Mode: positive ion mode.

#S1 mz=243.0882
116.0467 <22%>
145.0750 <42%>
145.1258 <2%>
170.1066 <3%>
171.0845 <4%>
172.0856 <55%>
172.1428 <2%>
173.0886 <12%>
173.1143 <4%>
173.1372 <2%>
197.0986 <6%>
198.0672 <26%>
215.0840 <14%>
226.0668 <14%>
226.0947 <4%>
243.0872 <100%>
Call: [M+H]+ of C12H10N4O2, probably lumichrome, Cc1cc2nc3[nH]c(=O)[nH]c(=O)c3nc2cc1C. Class: Pteridines and derivatives. Eluted at 135 s.
Chance of each structure for C12H10N4O2 [M+H]+: lumichrome, Cc1cc2nc3[nH]c(=O)[nH]c(=O)c3nc2cc1C 71%; 6,7-dimethyl-1H-benzo[g]pteridine-2,4-dione, Cc1ccc2nc3[nH]c(=O)[nH]c(=O)c3nc2c1C 5%; 6,8-dimethyl-1H-benzo[g]pteridine-2,4-dione, Cc1cc(C)c2nc3c(=O)[nH]c(=O)[nH]c3nc2c1 4%; something else 20%
Peak assignments: m/z 243.0872 C12H11N4O2+ (precursor); m/z 198.0672 C11H8N3O+; m/z 172.0856 C10H10N3+; m/z 145.0750 C9H9N2+

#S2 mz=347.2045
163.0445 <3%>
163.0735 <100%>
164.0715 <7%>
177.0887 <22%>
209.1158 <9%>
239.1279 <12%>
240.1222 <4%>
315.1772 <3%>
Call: [M+H]+ of C13H26N6O5; best candidate, uncertain: COCNc1nc(N(COC)COC)nc(N(COC)COC)n1. Eluted at 145 s.
Chance of each structure for C13H26N6O5 [M+H]+: COCNc1nc(N(COC)COC)nc(N(COC)COC)n1 69%; something else 31%
Peak assignments: m/z 177.0887 C7H9N6+; m/z 164.0715 C9H10NO2+

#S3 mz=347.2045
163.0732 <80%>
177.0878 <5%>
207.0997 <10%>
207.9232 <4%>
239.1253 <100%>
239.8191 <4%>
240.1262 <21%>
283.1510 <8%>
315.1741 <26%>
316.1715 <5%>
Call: [M+H]+ of C13H26N6O5; best candidate, uncertain: COCNc1nc(N(COC)COC)nc(N(COC)COC)n1. Eluted at 145 s.
Chance of each structure for C13H26N6O5 [M+H]+: COCNc1nc(N(COC)COC)nc(N(COC)COC)n1 67%; something else 33%
Peak assignments: m/z 283.1510 C11H19N6O3+; m/z 239.1253 C11H17N3O3+•; m/z 163.0732 C6H7N6+

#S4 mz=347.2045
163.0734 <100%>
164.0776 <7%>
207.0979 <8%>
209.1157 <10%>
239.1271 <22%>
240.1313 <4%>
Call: [M+H]+ of C13H26N6O5; best candidate, uncertain: COCNc1nc(N(COC)COC)nc(N(COC)COC)n1. Eluted at 143 s.
Chance of each structure for C13H26N6O5 [M+H]+: COCNc1nc(N(COC)COC)nc(N(COC)COC)n1 68%; something else 32%
Peak assignments: m/z 239.1271 C11H17N3O3+•; m/z 207.0979 C7H15N2O5+

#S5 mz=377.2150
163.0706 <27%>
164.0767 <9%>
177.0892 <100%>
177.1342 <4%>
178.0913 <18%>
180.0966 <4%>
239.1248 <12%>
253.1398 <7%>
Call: [M+H]+ of C14H28N6O6; a weak lead is COCN(CO)c1nc(N(COC)COC)nc(N(COC)COC)n1 or something close to it. Eluted at 148 s.
Chance of each structure for C14H28N6O6 [M+H]+: COCN(CO)c1nc(N(COC)COC)nc(N(COC)COC)n1 47%; COCN(COC)c1nc(N(COC)COC)nc(N(COC)OC)n1 9%; something else 44%
Peak assignments: m/z 253.1398 C9H21N2O6+; m/z 239.1248 C8H19N2O6+; m/z 177.1342 C6H17N4O2+; m/z 163.0706 C5H11N2O4+

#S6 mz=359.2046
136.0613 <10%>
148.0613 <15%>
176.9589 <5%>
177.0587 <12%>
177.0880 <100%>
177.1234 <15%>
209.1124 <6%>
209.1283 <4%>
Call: Ion formula C14H27N6O5+; adduct and structure open. Class: Organonitrogen compounds. This scan alone may not settle the call. Eluted at 168 s.
Chance of each structure for C14H28N6O6 [M+H-H2O]+: COCN(CO)c1nc(N(COC)COC)nc(N(COC)COC)n1 30%; something else 70%
Peak assignments: m/z 209.1124 C7H17N2O5+; m/z 177.1234 C7H17N2O3+

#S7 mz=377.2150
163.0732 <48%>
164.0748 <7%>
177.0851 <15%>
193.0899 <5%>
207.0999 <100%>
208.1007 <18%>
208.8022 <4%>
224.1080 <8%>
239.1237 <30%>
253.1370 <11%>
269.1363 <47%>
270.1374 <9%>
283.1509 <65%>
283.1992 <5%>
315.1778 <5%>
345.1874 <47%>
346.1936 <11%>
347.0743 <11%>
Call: [M+H]+ of C14H28N6O6, probably COCN(CO)c1nc(N(COC)COC)nc(N(COC)COC)n1. Eluted at 146 s.
Chance of each structure for C14H28N6O6 [M+H]+: COCN(CO)c1nc(N(COC)COC)nc(N(COC)COC)n1 76%; COCN(COC)c1nc(N(COC)COC)nc(N(COC)OC)n1 5%; something else 19%
Peak assignments: m/z 345.1874 C13H25N6O5+; m/z 315.1778 C12H23N6O4+; m/z 283.1509 C11H19N6O3+; m/z 269.1363 C12H19N3O4+•; m/z 239.1237 C8H19N2O6+; m/z 163.0732 C6H7N6+

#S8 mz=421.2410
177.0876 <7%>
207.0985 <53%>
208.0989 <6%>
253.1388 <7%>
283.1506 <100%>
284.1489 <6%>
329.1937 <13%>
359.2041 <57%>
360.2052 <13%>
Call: [M+H]+ of C16H32N6O7, probably COCOCN(COC)c1nc(N(COC)COC)nc(N(COC)COC)n1. Class: Organonitrogen compounds. Eluted at 173 s.
Chance of each structure for C16H32N6O7 [M+H]+: COCOCN(COC)c1nc(N(COC)COC)nc(N(COC)COC)n1 74%; something else 26%
Peak assignments: m/z 359.2041 C14H27N6O5+ from *CN(COC)c1nc(N(COC)COC)nc(N(COC)COC)n1; m/z 329.1937 C13H25N6O4+; m/z 283.1506 C10H23N2O7+; m/z 253.1388 C9H21N2O6+

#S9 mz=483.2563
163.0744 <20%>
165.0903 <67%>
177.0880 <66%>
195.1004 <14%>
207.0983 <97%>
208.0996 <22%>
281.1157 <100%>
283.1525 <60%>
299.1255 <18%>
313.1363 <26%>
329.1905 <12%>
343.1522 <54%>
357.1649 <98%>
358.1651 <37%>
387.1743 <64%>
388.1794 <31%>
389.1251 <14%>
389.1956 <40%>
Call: Unknown. Eluted at 186 s.

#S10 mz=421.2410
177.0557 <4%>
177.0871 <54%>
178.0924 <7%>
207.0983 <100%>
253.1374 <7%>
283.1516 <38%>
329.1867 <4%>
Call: [M+H]+ of C16H32N6O7, probably COCOCN(COC)c1nc(N(COC)COC)nc(N(COC)COC)n1. Eluted at 175 s.
Chance of each structure for C16H32N6O7 [M+H]+: COCOCN(COC)c1nc(N(COC)COC)nc(N(COC)COC)n1 76%; something else 24%

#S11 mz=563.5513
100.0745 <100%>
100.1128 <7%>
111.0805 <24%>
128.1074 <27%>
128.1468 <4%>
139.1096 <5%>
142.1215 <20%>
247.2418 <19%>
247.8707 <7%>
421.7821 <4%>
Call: Tentatively the lipid FA 18:1 amide (C18H35NO, [2M+H]+). This ion alone may not settle the call. Eluted at 317 s.
Peak assignments: m/z 247.2418 C18H31+; m/z 142.1215 C8H16NO+; m/z 128.1074 C7H14NO+; m/z 111.0805 C7H11O+; m/z 100.1128 C6H14N+; m/z 100.0745 C5H10NO+

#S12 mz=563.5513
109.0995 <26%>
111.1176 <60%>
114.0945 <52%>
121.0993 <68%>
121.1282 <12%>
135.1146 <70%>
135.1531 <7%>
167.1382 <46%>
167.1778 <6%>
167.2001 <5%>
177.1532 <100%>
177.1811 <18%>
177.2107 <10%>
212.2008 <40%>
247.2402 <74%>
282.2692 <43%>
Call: Ion formula C36H71N2O2+; adduct and structure open. This scan alone may not settle the call. Much of the strong signal is not assigned to this ion. Eluted at 316 s.

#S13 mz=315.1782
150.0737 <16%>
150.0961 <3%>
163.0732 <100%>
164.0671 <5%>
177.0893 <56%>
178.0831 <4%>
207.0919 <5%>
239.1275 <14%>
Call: Unknown. Eluted at 145 s.

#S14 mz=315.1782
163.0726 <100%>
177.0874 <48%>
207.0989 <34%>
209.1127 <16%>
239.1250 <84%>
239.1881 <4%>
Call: No confident match or formula. Eluted at 144 s.

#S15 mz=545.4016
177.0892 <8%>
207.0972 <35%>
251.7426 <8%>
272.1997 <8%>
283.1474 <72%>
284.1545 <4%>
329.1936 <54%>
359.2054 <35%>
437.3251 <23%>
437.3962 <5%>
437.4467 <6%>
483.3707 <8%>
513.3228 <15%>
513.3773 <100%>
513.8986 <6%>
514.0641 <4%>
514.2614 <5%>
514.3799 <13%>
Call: Ion C26H53N6O6+, likely [M+H]+ of C26H52N6O6; structure open. This scan alone may not settle the call. Eluted at 349 s.
Chance of each structure for C26H52N6O6 [M+H]+: CCCCCCCCCCCCOCN(COC)c1nc(N(COC)COC)nc(N(COC)COC)n1 (in silico) 15%; something else 85%
Peak assignments: m/z 513.3773 C25H49N6O5+; m/z 437.3962 C24H49N6O+; m/z 437.3251 C24H43N3O4+•; m/z 359.2054 C14H27N6O5+; m/z 284.1545 C8H22N5O6+; m/z 283.1474 C22H19+; m/z 272.1997 C18H26NO+

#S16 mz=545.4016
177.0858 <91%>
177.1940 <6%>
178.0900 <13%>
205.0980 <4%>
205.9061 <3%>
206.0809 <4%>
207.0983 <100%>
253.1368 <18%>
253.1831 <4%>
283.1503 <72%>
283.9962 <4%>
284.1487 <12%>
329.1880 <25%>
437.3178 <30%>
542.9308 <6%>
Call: Ion C26H53N6O6+, likely [M+H]+ of C26H52N6O6; structure open. This scan alone may not settle the call. Eluted at 349 s.
Chance of each structure for C26H52N6O6 [M+H]+: CCCCCCCCCCCCOCN(COC)c1nc(N(COC)COC)nc(N(COC)COC)n1 (in silico) 15%; something else 85%
Peak assignments: m/z 283.1503 C11H19N6O3+; m/z 206.0809 C11H12NO3+; m/z 205.0980 C11H13N2O2+; m/z 177.0858 C6H13N2O4+

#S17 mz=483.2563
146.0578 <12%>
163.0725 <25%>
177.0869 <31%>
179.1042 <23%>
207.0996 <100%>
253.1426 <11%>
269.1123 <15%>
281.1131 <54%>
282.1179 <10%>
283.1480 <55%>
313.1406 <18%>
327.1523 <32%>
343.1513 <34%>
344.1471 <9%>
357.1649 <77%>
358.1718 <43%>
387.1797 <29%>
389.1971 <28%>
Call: Unassigned. Eluted at 188 s.

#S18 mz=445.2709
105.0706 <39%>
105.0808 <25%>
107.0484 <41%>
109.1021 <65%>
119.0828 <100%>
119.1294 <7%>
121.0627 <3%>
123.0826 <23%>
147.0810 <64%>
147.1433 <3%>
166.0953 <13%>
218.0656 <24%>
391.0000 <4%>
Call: Ion C23H42O6P+, likely [M+H]+ of C23H41O6P; structure open. This scan alone may not settle the call. Eluted at 329 s.
Chance of each structure for C23H41O6P [M+H]+: Salinipostin E, CCCCCCCCCCCCCOP1(=O)OCC2COC(=O)C2=C(CC(C)C)O1 25%; Salinipostin C, CCCCCCCCCCCCCOP1(=O)OCC2COC(=O)C2=C(CCCC)O1 19%; something else 56%
Peak assignments: m/z 147.0810 C10H11O+; m/z 109.1021 C8H13+; m/z 107.0484 C7H7O+; m/z 105.0706 C8H9+

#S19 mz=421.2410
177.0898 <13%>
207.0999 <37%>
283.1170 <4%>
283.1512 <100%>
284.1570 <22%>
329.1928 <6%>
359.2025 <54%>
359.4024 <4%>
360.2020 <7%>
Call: [M+H]+ of C16H32N6O7, probably COCOCN(COC)c1nc(N(COC)COC)nc(N(COC)COC)n1. Eluted at 177 s.
Chance of each structure for C16H32N6O7 [M+H]+: COCOCN(COC)c1nc(N(COC)COC)nc(N(COC)COC)n1 74%; something else 26%
Peak assignments: m/z 359.2025 C14H27N6O5+ from *CN(COC)c1nc(N(COC)COC)nc(N(COC)COC)n1; m/z 329.1928 C13H25N6O4+; m/z 283.1512 C10H23N2O7+; m/z 177.0898 C11H13O2+

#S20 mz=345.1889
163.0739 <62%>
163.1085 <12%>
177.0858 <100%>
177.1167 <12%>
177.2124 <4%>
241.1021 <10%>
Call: Unassigned. Eluted at 147 s.

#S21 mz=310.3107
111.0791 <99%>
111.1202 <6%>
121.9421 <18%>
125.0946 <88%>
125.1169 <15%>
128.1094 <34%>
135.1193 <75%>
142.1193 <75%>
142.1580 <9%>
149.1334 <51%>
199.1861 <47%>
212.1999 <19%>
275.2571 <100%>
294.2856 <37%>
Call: Ion formula probably C20H40NO+. Much of the strong signal is not assigned to this ion. Eluted at 341 s.

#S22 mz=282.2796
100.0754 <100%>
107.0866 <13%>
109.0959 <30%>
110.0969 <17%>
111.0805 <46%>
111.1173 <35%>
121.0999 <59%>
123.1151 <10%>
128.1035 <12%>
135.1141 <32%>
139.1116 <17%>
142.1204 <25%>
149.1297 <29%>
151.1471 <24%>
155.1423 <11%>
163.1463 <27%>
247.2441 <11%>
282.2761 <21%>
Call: Ion C18H36NO+, likely [M+H]+ of C18H35NO; structure open. Eluted at 316 s.
Peak assignments: m/z 282.2761 C18H36NO+ (precursor); m/z 155.1423 C10H19O+; m/z 151.1471 C11H19+; m/z 139.1116 C9H15O+; m/z 121.0999 C9H13+; m/z 111.1173 C8H15+; m/z 111.0805 C7H11O+; m/z 110.0969 C7H12N+; m/z 100.0754 C5H10NO+

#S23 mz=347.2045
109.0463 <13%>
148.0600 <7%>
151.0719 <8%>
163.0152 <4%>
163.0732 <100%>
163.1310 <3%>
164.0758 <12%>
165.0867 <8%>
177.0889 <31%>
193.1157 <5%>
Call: [M+H]+ of C13H26N6O5; best candidate, uncertain: COCNc1nc(N(COC)COC)nc(N(COC)COC)n1. This scan alone may not settle the call. Eluted at 144 s.
Chance of each structure for C13H26N6O5 [M+H]+: COCNc1nc(N(COC)COC)nc(N(COC)COC)n1 64%; something else 36%
Peak assignments: m/z 177.0889 C7H9N6+; m/z 165.0867 C5H13N2O4+; m/z 163.0732 C6H7N6+; m/z 148.0600 C5H10NO4+

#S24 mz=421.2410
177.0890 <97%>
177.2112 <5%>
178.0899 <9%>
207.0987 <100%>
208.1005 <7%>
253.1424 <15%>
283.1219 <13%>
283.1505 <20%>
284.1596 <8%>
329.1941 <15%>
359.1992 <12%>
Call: [M+H]+ of C16H32N6O7, probably COCOCN(COC)c1nc(N(COC)COC)nc(N(COC)COC)n1. Eluted at 177 s.
Chance of each structure for C16H32N6O7 [M+H]+: COCOCN(COC)c1nc(N(COC)COC)nc(N(COC)COC)n1 75%; something else 25%
Peak assignments: m/z 284.1596 C13H22N3O4+; m/z 283.1505 C10H23N2O7+; m/z 177.0890 C7H9N6+

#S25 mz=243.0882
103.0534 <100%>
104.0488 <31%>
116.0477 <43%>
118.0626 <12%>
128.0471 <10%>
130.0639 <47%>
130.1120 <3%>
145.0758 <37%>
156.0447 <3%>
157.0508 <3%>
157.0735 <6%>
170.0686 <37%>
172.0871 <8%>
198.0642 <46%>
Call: [M+H]+ of C12H10N4O2; a weak lead is lumichrome, Cc1cc2nc3[nH]c(=O)[nH]c(=O)c3nc2cc1C or something close to it. This scan alone may not settle the call. Eluted at 133 s.
Chance of each structure for C12H10N4O2 [M+H]+: lumichrome, Cc1cc2nc3[nH]c(=O)[nH]c(=O)c3nc2cc1C 42%; 6,7-dimethyl-1H-benzo[g]pteridine-2,4-dione, Cc1ccc2nc3[nH]c(=O)[nH]c(=O)c3nc2c1C 4%; something else 54%
Peak assignments: m/z 172.0871 C10H10N3+; m/z 145.0758 C9H9N2+; m/z 130.0639 C9H8N+; m/z 104.0488 C7H6N+; m/z 103.0534 C8H7+

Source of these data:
Source: Salinispora oceanensis
MS platform: 6520 Quadrupole Time-of-Flight LC/MS
Preparation in this study: Cultures grown in A1 medium, extracted with ethyl acetate at day 7 and 12; LC-MS on an Agilent 6520 Q-TOF, positive ionization.
Medium: A1 medium
Extract: ethyl acetate
Strain: CNT_029
Setting: isolation site: Fiji
Time: day 12
Data set: Salinispora chemotyping project
Keywords: salinispora
